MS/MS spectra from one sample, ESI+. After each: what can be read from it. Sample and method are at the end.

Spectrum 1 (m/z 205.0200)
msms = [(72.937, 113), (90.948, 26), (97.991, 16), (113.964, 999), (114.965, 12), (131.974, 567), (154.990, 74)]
Likely inorganic or metal-containing ion. (p = 0.80). Eluted at 350 s.

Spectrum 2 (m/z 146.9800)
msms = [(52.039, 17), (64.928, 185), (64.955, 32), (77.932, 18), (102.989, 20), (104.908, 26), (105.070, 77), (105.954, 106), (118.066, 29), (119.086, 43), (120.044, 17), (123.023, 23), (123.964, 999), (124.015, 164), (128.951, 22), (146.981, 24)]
Likely inorganic or metal-containing ion. A better scan would help confirm this. (p = 0.78). Eluted at 351 s.

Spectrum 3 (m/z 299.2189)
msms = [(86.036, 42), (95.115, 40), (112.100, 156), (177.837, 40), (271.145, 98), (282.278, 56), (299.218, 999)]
Composition C15H32NaO4+; not identified further. This ion alone may not settle the call. Eluted at 353 s.

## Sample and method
Species: Homo sapiens
Mass spectrometer: Q Exactive
Study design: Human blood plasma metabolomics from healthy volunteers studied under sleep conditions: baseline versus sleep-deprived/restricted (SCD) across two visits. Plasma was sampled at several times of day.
Material: blood plasma
Extract: methanol-water (4:1)
Clinical group: sleep deprivation
Time: Visit2
Sampling clock time: 5:20
Method: C18 positive mode Q Exactive
Dataset: ONR Primary - Human-Plasma
Accession: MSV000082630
